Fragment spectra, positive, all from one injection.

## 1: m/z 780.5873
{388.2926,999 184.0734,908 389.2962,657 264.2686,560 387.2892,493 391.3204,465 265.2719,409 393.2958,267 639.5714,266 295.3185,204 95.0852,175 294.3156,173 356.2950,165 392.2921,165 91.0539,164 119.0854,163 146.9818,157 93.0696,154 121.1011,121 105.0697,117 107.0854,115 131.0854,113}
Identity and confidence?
Low-mass fragments fit 131.0854 C10H11+, 121.1011 C9H13+, 119.0854 C9H11+, 107.0854 C8H11+, 105.0697 C8H9+, 95.0852 C7H11+, 93.0696 C7H9+, 91.0539 C7H7+. It comes off at 59.9 min.

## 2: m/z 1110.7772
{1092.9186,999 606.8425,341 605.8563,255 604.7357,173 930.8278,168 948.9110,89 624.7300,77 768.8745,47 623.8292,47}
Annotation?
Ion formula probably C58H110NO18+. The selected precursor is its M+2 isotope peak. It comes off at 59.0 min.

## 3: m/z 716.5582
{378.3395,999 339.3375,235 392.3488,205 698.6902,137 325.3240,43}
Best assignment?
Ion formula C40H79NO7P+; adduct and structure open. Likely class: Glycerophospholipids. This scan alone may not settle the call. It comes off at 59.9 min.

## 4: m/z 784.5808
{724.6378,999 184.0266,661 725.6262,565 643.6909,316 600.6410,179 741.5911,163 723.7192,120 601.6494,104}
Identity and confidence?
Ion formula probably C44H83NO8P+. This scan alone may not settle the call. Much of the strong signal is not assigned to this ion. It comes off at 59.4 min.

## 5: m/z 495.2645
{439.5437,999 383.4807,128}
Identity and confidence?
Ion formula C30H40O4P+; adduct and structure open. This scan alone may not settle the call. Much of the strong signal is not assigned to this ion. It comes off at 58.7 min.

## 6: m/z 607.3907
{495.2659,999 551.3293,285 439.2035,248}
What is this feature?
Likely formula C38H55O4P ([M+H]+, ion C38H56O4P+). Likely class: Organic phosphoric acids and derivatives. It comes off at 58.6 min.
Structure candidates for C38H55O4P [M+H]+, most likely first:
  0.16 CC(C)(C)c1ccc(OP(=O)(Oc2ccc(C(C)(C)C)cc2C(C)(C)C)Oc2ccc(C(C)(C)C)cc2C(C)(C)C)cc1 (in silico)
  0.04 (2-tert-butylphenyl) bis(2,4-ditert-butylphenyl) phosphate, CC(C)(C)c1ccc(OP(=O)(Oc2ccccc2C(C)(C)C)Oc2ccc(C(C)(C)C)cc2C(C)(C)C)c(C(C)(C)C)c1
  0.80 none of these
Peaks:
  439.2035 = C26H32O4P+
  495.2659 = C30H40O4P+
  551.3293 = C34H48O4P+ (loss of C4H8)

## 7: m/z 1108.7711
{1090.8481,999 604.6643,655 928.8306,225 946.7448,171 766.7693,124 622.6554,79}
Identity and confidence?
Ion formula probably C58H110NO18+. This scan alone may not settle the call. Much of the strong signal is not assigned to this ion. It comes off at 58.9 min.

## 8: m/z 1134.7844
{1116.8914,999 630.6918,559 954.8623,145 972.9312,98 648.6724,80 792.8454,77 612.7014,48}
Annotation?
Ion formula probably C60H112NO18+. This scan alone may not settle the call. Much of the strong signal is not assigned to this ion. It comes off at 58.8 min.

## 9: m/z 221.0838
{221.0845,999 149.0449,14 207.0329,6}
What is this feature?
Reads as siloxane background ion. It comes off at 58.8 min.

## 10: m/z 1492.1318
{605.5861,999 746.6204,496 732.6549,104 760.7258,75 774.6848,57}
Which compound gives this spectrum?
Ion formula probably C82H161N2O16P2+. Another ion of the same compound would help confirm this. Much of the strong signal is not assigned to this ion. It comes off at 59.5 min.

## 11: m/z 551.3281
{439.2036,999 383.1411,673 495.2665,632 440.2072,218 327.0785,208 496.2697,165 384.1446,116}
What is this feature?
Tentatively bis(2,4-ditert-butylphenyl) phenyl phosphate, CC(C)(C)c1ccc(OP(=O)(Oc2ccccc2)Oc2ccc(C(C)(C)C)cc2C(C)(C)C)c(C(C)(C)C)c1 or a related isomer (C34H47O4P, [M+H]+). Likely class: Organic phosphoric acids and derivatives. It comes off at 58.6 min.
Structure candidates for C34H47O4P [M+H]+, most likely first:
  0.33 bis(2,4-ditert-butylphenyl) phenyl phosphate, CC(C)(C)c1ccc(OP(=O)(Oc2ccccc2)Oc2ccc(C(C)(C)C)cc2C(C)(C)C)c(C(C)(C)C)c1
  0.67 none of these
Peaks:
  327.0785 = C18H16O4P+
  383.1411 = C22H24O4P+
  439.2036 = C26H32O4P+
  495.2665 = C30H40O4P+ (loss of C4H8)

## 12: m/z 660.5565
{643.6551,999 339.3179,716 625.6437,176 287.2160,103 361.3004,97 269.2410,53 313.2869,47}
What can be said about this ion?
Ion formula C41H74NO5+; adduct and structure open. This scan alone may not settle the call. Much of the strong signal is not assigned to this ion. It comes off at 59.2 min.

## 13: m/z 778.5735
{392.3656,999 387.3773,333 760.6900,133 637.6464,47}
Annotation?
Ion formula C45H81NO7P+; adduct and structure open. Likely class: Glycerophospholipids. This scan alone may not settle the call. It comes off at 60.1 min.

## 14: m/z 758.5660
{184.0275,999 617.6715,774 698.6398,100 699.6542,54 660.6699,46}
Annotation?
Ion formula probably C42H81NO8P+. This scan alone may not settle the call. It comes off at 58.9 min.
Peaks:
  184.0275 = C8H9O3P+•

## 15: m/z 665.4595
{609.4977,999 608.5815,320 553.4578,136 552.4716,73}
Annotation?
Ion formula probably C42H64O4P+. The selected precursor is its M+2 isotope peak. It comes off at 58.6 min.

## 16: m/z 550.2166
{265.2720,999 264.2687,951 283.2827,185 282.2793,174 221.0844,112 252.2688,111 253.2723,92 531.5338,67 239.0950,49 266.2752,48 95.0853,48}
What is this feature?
Reads as siloxane background ion. This scan alone may not settle the call. It comes off at 58.6 min.

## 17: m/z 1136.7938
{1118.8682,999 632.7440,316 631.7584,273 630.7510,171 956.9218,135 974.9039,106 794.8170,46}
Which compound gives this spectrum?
Ion formula probably C60H112NO18+. The selected precursor is its M+2 isotope peak. It comes off at 58.9 min.

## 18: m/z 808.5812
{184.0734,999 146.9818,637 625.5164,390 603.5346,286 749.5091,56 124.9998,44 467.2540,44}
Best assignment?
Ion formula probably C44H84NNaO8P+. Likely class: Glycerophospholipids. This scan alone may not settle the call. It comes off at 59.2 min.
Peaks:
  146.9818 = C2H5NaO4P+
  467.2540 = C23H41NaO6P+
  603.5346 = C39H71O4+
  749.5091 = C41H75NaO8P+ (loss of C3H9N)

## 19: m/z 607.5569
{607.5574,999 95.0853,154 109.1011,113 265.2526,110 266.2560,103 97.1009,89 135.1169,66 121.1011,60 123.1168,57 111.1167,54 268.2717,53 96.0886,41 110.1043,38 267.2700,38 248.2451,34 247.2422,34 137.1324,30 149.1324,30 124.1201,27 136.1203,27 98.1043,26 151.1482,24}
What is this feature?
Low-mass fragments fit 151.1482 C11H19+, 149.1324 C11H17+, 137.1324 C10H17+, 135.1169 C10H15+, 123.1168 C9H15+, 121.1011 C9H13+, 111.1167 C8H15+, 109.1011 C8H13+, 97.1009 C7H13+, 95.0853 C7H11+. It comes off at 59.7 min.

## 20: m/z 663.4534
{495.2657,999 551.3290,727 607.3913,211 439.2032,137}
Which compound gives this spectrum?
Likely Tris(2,4-di-tert-butylphenyl)phosphate, CC(C)(C)c1ccc(OP(=O)(Oc2ccc(C(C)(C)C)cc2C(C)(C)C)Oc2ccc(C(C)(C)C)cc2C(C)(C)C)c(C(C)(C)C)c1 (C42H63O4P, [M+H]+). Likely class: Organic phosphoric acids and derivatives. It comes off at 59.6 min.
Structure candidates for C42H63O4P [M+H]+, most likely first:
  0.80 Tris(2,4-di-tert-butylphenyl)phosphate, CC(C)(C)c1ccc(OP(=O)(Oc2ccc(C(C)(C)C)cc2C(C)(C)C)Oc2ccc(C(C)(C)C)cc2C(C)(C)C)c(C(C)(C)C)c1
  0.04 tris(3,5-ditert-butylphenyl) phosphate, CC(C)(C)c1cc(OP(=O)(Oc2cc(C(C)(C)C)cc(C(C)(C)C)c2)Oc2cc(C(C)(C)C)cc(C(C)(C)C)c2)cc(C(C)(C)C)c1
  0.16 none of these
Peaks:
  439.2032 = C26H32O4P+
  495.2657 = C30H40O4P+
  551.3290 = C34H48O4P+
  607.3913 = C38H56O4P+ (loss of C4H8)

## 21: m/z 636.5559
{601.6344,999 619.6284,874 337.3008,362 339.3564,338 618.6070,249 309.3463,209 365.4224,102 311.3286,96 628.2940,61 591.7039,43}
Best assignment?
Ion formula C39H74NO5+; adduct and structure open. This scan alone may not settle the call. Much of the strong signal is not assigned to this ion. It comes off at 59.8 min.

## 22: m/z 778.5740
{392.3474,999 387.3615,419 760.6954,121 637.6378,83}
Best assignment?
Ion formula C45H81NO7P+; adduct and structure open. This scan alone may not settle the call. It comes off at 59.0 min.

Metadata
Organism: Homo sapiens
MS platform: LTQ Orbitrap Velos
Time: 24 h
Treatment: icMERS-CoV infection
Method: lipidomics LC-MS/MS, positive mode, HSS T3, LTQ Orbitrap Velos
Material: primary lung fibroblasts
Data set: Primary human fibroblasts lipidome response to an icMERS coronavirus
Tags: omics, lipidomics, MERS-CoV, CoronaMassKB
